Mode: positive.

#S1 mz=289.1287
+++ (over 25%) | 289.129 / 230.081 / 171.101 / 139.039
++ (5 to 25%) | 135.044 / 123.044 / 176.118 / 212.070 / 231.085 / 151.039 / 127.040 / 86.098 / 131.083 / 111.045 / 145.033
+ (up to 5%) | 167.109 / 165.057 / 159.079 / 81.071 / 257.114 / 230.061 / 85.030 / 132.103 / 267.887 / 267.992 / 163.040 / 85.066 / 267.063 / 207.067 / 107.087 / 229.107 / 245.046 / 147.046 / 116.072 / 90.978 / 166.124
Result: Likely formula C14H16N4O3 ([M+H]+, ion C14H17N4O3+). Confidence 0.74. tR 0.8 min.
Peaks: 123.044: C7H7O2+ | 135.044: C8H7O2+ | 139.039: C7H7O3+ | 151.039: C8H7O3+ | 176.118: C10H14N3+ | 212.070: C13H10NO2+ (loss of CH7N3O) | 230.081: C13H12NO3+ (loss of CH5N3) | 289.129: C14H17N4O3+ (precursor)

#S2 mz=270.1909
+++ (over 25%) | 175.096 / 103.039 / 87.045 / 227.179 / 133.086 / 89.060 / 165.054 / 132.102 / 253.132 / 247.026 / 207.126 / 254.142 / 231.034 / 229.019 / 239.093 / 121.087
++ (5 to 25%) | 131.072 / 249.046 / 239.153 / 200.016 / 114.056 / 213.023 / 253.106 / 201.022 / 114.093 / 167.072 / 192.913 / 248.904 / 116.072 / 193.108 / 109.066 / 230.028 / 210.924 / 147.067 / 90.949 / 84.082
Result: Best ion formula, uncertain: C11H28NO6+. tR 0.8 min.

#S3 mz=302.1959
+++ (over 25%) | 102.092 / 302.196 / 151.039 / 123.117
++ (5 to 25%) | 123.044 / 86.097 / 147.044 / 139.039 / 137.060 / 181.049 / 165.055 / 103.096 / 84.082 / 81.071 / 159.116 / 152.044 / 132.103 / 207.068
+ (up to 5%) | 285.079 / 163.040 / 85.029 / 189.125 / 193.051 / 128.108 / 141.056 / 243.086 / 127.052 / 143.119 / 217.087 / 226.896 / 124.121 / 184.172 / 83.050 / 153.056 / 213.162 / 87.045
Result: [M+H]+ of C15H27NO5; best candidate, uncertain: CC1(C)CC(OC(=O)CCC(=O)O)CC(C)(C)N1CCO. Confidence 0.70. tR 0.8 min.
Ranked candidates for C15H27NO5 [M+H]+: 0.70 CC1(C)CC(OC(=O)CCC(=O)O)CC(C)(C)N1CCO | 0.30 none of these
Peaks: 86.097: C5H12N+ | 102.092: C5H12NO+ | 123.044: C7H7O2+ | 123.117: C9H15+ | 137.060: C8H9O2+ | 139.039: C7H7O3+ | 147.044: C9H7O2+ | 151.039: C8H7O3+ | 163.040: C9H7O3+ | 165.055: C9H9O3+ | 302.196: C15H28NO5+ (precursor)

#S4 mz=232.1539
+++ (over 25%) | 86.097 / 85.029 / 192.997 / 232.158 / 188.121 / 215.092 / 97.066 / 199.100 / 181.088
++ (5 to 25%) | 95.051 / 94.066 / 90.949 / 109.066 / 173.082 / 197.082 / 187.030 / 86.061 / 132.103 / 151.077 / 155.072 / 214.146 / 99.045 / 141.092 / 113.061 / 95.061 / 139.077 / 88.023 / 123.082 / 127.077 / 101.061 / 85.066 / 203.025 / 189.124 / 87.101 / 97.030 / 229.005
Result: Neutral losses: C6H10O4 to 86.097. Small ions: 86.097 C5H12N+, 85.029 C4H5O2+. Often a marker: 86.097 (leucine or isoleucine immonium); isomers are possible. tR 0.9 min.

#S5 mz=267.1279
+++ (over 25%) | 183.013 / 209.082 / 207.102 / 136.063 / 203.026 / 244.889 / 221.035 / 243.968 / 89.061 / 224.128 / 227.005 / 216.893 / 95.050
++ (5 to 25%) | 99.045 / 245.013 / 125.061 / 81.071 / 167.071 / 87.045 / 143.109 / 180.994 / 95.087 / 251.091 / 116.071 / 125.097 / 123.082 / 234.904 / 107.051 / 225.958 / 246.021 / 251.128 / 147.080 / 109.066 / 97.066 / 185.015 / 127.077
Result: Small ions: 87.045 C4H7O2+. tR 0.9 min.

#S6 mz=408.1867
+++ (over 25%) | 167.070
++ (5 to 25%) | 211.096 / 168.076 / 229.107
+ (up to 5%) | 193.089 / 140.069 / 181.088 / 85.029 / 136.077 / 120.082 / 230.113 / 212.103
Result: Tentatively COc1cc(CC(O)CO)cc(OC)c1OC1OC(CO)C(O)C(O)C1O or a related isomer (C17H26O10, [M+NH4]+). Confidence 0.53. tR 0.9 min.
Ranked candidates for C17H26O10 [M+NH4]+: 0.53 COc1cc(CC(O)CO)cc(OC)c1OC1OC(CO)C(O)C(O)C1O | 0.10 Todatriol glucoside, COc1cc(CC(O)COC2OC(CO)C(O)C(O)C2O)cc(O)c1OC | 0.06 COc1cc(CC(O)COC2OC(CO)C(O)C(O)C2O)cc(OC)c1O | 0.31 none of these
Peaks: 167.070: C9H11O3+ | 211.096: C11H15O4+ | 229.107: C11H17O5+

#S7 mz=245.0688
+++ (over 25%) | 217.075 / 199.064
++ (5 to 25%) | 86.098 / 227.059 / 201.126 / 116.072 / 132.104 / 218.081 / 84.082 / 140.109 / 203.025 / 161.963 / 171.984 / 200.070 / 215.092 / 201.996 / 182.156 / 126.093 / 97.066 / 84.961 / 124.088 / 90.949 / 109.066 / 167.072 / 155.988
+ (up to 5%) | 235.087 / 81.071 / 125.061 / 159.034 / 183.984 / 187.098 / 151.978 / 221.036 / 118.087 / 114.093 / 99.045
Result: Likely metal adduct ion. This scan alone may not settle the call. Confidence 0.80. tR 0.9 min.

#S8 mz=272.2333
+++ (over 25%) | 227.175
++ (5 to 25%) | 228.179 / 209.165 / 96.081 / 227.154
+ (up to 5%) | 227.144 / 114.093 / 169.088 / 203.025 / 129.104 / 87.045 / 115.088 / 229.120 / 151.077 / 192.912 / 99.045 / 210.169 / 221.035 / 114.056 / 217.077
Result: Tentative formulas, best first: C14H30N3O2+, score 0.09. Neutral losses: C2H7N to 227.175. Small ions: 96.081 C6H10N+. tR 0.9 min.

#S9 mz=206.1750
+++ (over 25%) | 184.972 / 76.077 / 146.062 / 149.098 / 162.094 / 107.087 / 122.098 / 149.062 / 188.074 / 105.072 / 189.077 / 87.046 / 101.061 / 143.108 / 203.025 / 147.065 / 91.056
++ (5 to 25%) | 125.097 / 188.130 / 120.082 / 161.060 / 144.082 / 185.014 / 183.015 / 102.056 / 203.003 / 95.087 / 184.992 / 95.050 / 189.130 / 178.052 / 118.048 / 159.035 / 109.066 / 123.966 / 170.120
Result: Best ion formula, uncertain: C10H24NO3+. This scan alone may not settle the call. Some main peaks are unassigned, so the spectrum may be mixed. tR 0.9 min.

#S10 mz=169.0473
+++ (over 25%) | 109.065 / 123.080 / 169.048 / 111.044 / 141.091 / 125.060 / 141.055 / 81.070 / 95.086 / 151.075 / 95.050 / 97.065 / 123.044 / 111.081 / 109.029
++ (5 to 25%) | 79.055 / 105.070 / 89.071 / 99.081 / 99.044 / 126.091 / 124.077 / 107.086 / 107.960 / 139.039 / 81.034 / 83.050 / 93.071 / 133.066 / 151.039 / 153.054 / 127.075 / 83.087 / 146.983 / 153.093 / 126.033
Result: Best ion formula, uncertain: C6H10NaO4+. This scan alone may not settle the call. Some main peaks are unassigned, so the spectrum may be mixed. tR 0.9 min.

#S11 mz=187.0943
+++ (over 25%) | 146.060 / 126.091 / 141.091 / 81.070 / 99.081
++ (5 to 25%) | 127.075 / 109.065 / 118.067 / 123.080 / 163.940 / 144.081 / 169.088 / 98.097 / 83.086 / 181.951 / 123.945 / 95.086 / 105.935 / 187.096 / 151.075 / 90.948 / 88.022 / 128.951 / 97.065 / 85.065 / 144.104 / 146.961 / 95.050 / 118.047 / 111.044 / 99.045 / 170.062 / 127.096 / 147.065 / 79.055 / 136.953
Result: Likely formula C9H14O4 ([M+H]+, ion C9H15O4+). Some main peaks are unassigned, so the spectrum may be mixed. tR 0.9 min.

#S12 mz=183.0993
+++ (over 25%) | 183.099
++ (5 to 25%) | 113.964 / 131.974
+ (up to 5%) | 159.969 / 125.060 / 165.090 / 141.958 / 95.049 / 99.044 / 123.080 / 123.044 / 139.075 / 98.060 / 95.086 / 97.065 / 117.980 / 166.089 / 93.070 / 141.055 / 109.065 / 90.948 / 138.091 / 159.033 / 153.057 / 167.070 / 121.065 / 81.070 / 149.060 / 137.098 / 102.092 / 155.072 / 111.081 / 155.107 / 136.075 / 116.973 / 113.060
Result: Composition C6H11N6O+; not identified further. tR 0.9 min.

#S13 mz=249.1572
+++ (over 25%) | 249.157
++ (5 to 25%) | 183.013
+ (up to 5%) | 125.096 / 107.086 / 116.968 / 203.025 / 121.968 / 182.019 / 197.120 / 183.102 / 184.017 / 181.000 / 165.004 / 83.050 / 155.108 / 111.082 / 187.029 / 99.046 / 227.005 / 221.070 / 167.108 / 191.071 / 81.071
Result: Composition C12H22N2NaO2+; not identified further. This scan alone may not settle the call. tR 0.9 min.

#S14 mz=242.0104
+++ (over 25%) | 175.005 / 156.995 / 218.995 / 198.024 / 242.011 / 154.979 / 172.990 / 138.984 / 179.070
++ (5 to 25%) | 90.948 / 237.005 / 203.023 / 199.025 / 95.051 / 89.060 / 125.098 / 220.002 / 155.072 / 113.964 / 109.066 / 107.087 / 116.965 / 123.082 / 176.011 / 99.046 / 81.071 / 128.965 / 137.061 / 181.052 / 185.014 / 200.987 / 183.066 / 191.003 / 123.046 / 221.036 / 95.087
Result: Likely iron adduct ion: FeC8H12NO4+. Confidence 0.91. tR 0.9 min.

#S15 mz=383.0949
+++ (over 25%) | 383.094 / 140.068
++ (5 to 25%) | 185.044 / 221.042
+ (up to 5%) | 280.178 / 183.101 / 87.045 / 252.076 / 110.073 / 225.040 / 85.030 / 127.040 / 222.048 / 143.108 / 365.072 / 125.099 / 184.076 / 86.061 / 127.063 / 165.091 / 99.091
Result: Composition C15H20NaO10+; not identified further. tR 1.0 min.

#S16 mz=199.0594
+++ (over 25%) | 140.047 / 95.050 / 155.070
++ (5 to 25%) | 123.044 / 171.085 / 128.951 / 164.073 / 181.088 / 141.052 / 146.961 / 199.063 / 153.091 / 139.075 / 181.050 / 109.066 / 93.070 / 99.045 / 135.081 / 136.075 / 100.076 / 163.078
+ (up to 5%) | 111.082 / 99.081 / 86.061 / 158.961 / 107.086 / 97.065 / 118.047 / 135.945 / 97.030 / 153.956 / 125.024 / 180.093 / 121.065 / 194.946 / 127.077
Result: Tentatively Syringic acid, COc1cc(C(=O)O)cc(OC)c1O or a related isomer (C9H10O5, [M+H]+). Likely class: Benzene and substituted derivatives. Confidence 0.53. tR 1.0 min.
Ranked candidates for C9H10O5 [M+H]+: 0.34 Syringic acid, COc1cc(C(=O)O)cc(OC)c1O | 0.16 3-Hydroxy-4,5-dimethoxybenzoic acid, COc1cc(C(=O)O)cc(O)c1OC | 0.50 none of these
Peaks: 93.070: C7H9+ | 95.050: C6H7O+ | 99.045: C5H7O2+ | 99.081: C6H11O+ (loss of C3O4) | 123.044: C7H7O2+ (loss of C2H4O3) | 140.047: C7H8O3+• | 155.070: C8H11O3+ (loss of CO2) | 181.050: C9H9O4+ (loss of H2O) | 199.063: C9H11O5+ (precursor)

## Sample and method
Listed for the study as a whole: Homo sapiens, environmental samples
Mass spectrometer: Orbitrap (Q-Exactive)
Preparation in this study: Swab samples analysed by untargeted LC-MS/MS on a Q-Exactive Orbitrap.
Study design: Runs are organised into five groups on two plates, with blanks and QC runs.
Run details: material: swab
